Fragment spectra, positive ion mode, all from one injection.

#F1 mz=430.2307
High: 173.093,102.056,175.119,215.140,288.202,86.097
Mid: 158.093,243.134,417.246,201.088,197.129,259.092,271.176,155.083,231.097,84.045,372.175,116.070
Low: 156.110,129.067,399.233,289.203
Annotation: Small ions: 173.093 C7H13N2O3+, 158.093 C6H12N3O2+, 102.056 C4H8NO2+, 86.097 C5H12N+, 84.045 C4H6NO+. Possible markers: 86.097 (leucine or isoleucine immonium), 84.045 (glutamate or glutamine fragment). Formula: undetermined. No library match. It comes off at 3.2 min.

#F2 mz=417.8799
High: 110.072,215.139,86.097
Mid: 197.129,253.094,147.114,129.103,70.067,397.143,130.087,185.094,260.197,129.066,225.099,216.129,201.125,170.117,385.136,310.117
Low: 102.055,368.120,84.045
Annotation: Small ions: 147.114 C6H15N2O2+, 130.087 C6H12NO2+, 129.103 C6H13N2O+, 129.066 C5H9N2O2+, 102.055 C4H8NO2+, 86.097 C5H12N+, 84.045 C4H6NO+. Possible markers: 86.097 (leucine or isoleucine immonium). Formula: undetermined. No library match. It comes off at 3.4 min.

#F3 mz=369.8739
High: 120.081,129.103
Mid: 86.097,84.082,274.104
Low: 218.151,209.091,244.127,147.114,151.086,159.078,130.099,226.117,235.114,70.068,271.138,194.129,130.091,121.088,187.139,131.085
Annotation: Small ions: 147.114 C6H15N2O2+, 129.103 C6H13N2O+, 120.081 C8H10N+, 86.097 C5H12N+, 84.082 C5H10N+. Possible markers: 120.081 (phenylalanine immonium), 86.097 (leucine or isoleucine immonium), 84.082 (lysine or pipecolate immonium). Formula: undetermined. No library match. It comes off at 3.4 min.

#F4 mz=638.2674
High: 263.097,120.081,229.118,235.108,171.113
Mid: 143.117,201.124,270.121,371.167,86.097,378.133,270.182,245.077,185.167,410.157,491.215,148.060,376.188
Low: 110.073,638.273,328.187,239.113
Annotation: Best ion formula, uncertain: C28H40N5O12+. Estimated probability 0.77. It comes off at 3.5 min.
Candidates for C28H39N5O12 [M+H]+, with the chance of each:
CCC(C)C(NC(=O)C(CC(=O)O)NC(=O)C(N)Cc1ccccc1)C(=O)NC(CCC(=O)O)C(=O)NC(CC(=O)O)C(=O)O (in silico), p=6%
CC(C)CC(NC(=O)C(CC(=O)O)NC(=O)C(N)Cc1ccccc1)C(=O)NC(CC(=O)O)C(=O)NC(CCC(=O)O)C(=O)O (in silico), p=5%
CC(C)C(NC(=O)C(CCC(=O)O)NC(=O)C(CC(=O)O)NC(=O)C(N)Cc1ccccc1)C(=O)NC(CCC(=O)O)C(=O)O (in silico), p=3%
other, p=86%
Peak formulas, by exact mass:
86.097: C5H12N+
120.081: C8H10N+
143.117: C7H15N2O+
171.113: C8H15N2O2+
201.124: C9H17N2O3+
229.118: C10H17N2O4+
235.108: C12H15N2O3+
239.113: C9H19O7+
245.077: C9H13N2O6+
270.121: C10H16N5O4+
270.182: C13H24N3O3+
328.187: C15H26N3O5+
376.188: C19H26N3O5+
378.133: C19H22O8+•
410.157: C18H24N3O8+
638.273: C28H40N5O12+ (precursor)

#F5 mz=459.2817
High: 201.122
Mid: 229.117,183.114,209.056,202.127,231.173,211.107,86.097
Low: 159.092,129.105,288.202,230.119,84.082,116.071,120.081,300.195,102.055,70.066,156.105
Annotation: C21H39N4O7+; most likely C21H38N4O7 as [M+H]+. No structure assigned. It comes off at 3.6 min.

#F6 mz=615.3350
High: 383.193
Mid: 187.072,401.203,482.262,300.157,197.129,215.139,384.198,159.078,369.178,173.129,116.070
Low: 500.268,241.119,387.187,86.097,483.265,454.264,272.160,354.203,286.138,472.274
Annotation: Small ions: 116.070 C5H10NO2+, 86.097 C5H12N+. Formula: undetermined. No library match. It comes off at 3.7 min.

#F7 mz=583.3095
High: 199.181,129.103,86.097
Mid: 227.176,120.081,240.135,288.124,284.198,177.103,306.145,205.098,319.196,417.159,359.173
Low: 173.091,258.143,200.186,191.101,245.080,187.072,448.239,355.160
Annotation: Small ions: 129.103 C6H13N2O+, 120.081 C8H10N+, 86.097 C5H12N+. Possible markers: 120.081 (phenylalanine immonium), 86.097 (leucine or isoleucine immonium). Candidate ion formulas, none certain: C26H43N6O9+ (89% of fragment height). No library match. It comes off at 3.8 min.

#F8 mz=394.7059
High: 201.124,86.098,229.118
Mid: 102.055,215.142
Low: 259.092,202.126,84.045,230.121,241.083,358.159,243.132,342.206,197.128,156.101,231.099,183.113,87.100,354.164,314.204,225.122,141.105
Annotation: Small ions: 102.055 C4H8NO2+, 84.045 C4H6NO+. Formula: undetermined. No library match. It comes off at 4.0 min.

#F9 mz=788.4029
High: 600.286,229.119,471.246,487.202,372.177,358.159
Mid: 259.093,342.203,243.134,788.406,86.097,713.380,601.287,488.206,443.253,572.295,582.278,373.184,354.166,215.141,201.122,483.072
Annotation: C34H58N7O14+; most likely C34H57N7O14 as [M+H]+. No structure assigned. Estimated probability 0.80. It comes off at 4.0 min.
Peak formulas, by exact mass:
86.097: C5H12N+
215.141: C13H17N3+•
243.134: C11H19N2O4+
354.166: C16H24N3O6+
600.286: C21H42N7O13+
713.380: C28H55N7O14+•
788.406: C34H58N7O14+ (precursor)

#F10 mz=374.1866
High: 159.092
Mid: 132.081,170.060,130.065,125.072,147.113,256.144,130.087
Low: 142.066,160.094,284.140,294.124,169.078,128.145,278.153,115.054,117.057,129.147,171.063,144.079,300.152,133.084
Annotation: Small ions: 159.092 C10H11N2+, 147.113 C6H15N2O2+, 142.066 C10H8N+, 132.081 C9H10N+, 130.087 C6H12NO2+, 130.065 C9H8N+, 128.145 C8H18N+, 125.072 C6H9N2O+. Possible markers: 159.092 (tryptophan immonium), 130.065 (indole methylene). Formula: undetermined. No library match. It comes off at 4.1 min.

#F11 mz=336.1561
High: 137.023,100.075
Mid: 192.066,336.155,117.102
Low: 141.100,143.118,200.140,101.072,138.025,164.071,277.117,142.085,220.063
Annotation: Small ions: 143.118 C7H15N2O+, 117.102 C5H13N2O+, 101.072 C4H9N2O+. Formula: undetermined. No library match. It comes off at 4.2 min.

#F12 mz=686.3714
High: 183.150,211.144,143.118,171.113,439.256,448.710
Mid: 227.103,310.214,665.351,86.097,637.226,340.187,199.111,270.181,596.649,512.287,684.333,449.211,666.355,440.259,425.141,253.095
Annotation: Small ions: 86.097 C5H12N+. Possible markers: 86.097 (leucine or isoleucine immonium). Formula: undetermined. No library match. It comes off at 4.3 min.

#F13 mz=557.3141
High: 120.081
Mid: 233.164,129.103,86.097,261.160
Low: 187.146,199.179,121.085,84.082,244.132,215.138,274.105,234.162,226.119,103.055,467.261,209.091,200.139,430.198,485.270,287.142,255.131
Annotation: Small ions: 129.103 C6H13N2O+, 120.081 C8H10N+, 103.055 C8H7+, 86.097 C5H12N+, 84.082 C5H10N+. Possible markers: 120.081 (phenylalanine immonium), 86.097 (leucine or isoleucine immonium). Formula: undetermined. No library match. It comes off at 4.4 min.

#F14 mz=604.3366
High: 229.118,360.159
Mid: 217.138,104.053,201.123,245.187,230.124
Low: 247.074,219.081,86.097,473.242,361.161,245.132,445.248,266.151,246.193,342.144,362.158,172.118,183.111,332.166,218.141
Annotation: C27H50N5O8S+; most likely C27H49N5O8S as [M+H]+. No structure assigned. Estimated probability 0.89. It comes off at 4.4 min.
Peak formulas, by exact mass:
86.097: C5H12N+
104.053: C4H10NS+
201.123: C9H17N2O3+
217.138: C10H21N2OS+
229.118: C10H17N2O4+
245.187: C12H25N2O3+
266.151: C13H20N3O3+
360.159: C15H26N3O5S+
362.158: C14H24N3O8+
445.248: C20H37N4O5S+
473.242: C21H37N4O6S+

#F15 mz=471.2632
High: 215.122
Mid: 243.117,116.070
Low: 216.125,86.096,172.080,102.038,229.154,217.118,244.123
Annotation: Small ions: 116.070 C5H10NO2+, 86.096 C5H12N+. Formula: undetermined. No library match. It comes off at 4.4 min.

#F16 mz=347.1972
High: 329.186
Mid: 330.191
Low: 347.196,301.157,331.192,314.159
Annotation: C19H27N2O4+; most likely C19H26N2O4 as [M+H]+. No structure assigned. Estimated probability 0.75. It comes off at 4.4 min.
Candidates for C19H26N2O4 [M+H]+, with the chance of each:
CCOC(=O)C1CCN(CC(O)c2c[nH]c3ccc(OC)cc23)CC1, p=36%
OC1(c2ccc(N3CC4CCC(C3)O4)cn2)CCC2(CC1)OCCO2, p=4%
other, p=60%
Peak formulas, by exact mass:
301.157: C17H21N2O3+ loss of C2H6O
329.186: C19H25N2O3+ loss of H2O
347.196: C19H27N2O4+ (precursor)

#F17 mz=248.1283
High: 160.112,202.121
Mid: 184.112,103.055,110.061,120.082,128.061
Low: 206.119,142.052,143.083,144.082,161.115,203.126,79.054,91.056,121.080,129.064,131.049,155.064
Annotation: C14H18NO3+; most likely C14H17NO3 as [M+H]+. No structure assigned. Class: Carboxylic acids and derivatives. This scan alone may not settle the call. Estimated probability 0.91. It comes off at 4.7 min.
Candidates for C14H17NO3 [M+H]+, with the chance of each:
2-(4-oxopent-2-en-2-ylamino)-3-phenylpropanoic acid, CC(=O)C=C(C)NC(Cc1ccccc1)C(=O)O, p=40%
other, p=60%
Peak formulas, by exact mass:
79.054: C6H7+
103.055: C8H7+
110.061: C6H8NO+
120.082: C8H10N+
131.049: C9H7O+
144.082: C10H10N+
160.112: C11H14N+ loss of C3H4O3
184.112: C13H14N+ loss of CH2O2 + H2O
206.119: C12H16NO2+ loss of C2H2O

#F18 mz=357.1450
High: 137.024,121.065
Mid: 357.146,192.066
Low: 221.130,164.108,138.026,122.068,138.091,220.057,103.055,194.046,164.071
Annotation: C19H21N2O5+; most likely C19H20N2O5 as [M+H]+. No structure assigned. Estimated probability 0.72. It comes off at 5.0 min.
Candidates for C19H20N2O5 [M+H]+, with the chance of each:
CC1OC(c2cccc(O)c2O)=NC1C(=O)NCCc1ccc(O)cc1 (in silico), p=14%
other, p=86%
Peak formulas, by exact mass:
121.065: C8H9O+
137.024: C7H5O3+
164.108: C10H14NO+
192.066: C10H10NO3+
221.130: C12H17N2O2+
357.146: C19H21N2O5+ (precursor)

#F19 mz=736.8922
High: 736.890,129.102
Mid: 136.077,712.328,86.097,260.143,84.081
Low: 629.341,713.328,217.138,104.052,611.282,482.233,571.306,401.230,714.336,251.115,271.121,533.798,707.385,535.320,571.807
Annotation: Small ions: 136.077 C8H10NO+, 86.097 C5H12N+, 84.081 C5H10N+. Possible markers: 136.077 (tyrosine immonium), 86.097 (leucine or isoleucine immonium), 84.081 (lysine or pipecolate immonium). Formula: undetermined. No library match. It comes off at 5.4 min.

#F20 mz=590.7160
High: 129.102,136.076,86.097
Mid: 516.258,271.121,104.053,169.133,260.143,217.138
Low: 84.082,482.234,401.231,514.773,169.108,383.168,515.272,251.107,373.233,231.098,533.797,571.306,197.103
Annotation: Small ions: 169.108 C7H13N4O+, 86.097 C5H12N+. Possible markers: 86.097 (leucine or isoleucine immonium). Formula: undetermined. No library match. It comes off at 5.6 min.

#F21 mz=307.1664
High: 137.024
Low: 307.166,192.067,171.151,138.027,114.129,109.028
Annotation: Small ions: 114.129 C7H16N+. Candidate ion formulas, none certain: C16H23N2O4+ (70% of fragment height). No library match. It comes off at 5.8 min.

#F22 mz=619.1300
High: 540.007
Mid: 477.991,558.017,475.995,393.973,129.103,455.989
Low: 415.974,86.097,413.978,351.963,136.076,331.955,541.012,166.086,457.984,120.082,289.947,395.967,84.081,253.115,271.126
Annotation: Likely inorganic or metal-containing ion. Estimated probability 0.80. It comes off at 6.1 min.

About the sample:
Source given for the study: food metagenome
Mass spectrometer: maXis
Material: turkey
Method: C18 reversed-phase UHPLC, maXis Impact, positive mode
Extract: ethanol
Project: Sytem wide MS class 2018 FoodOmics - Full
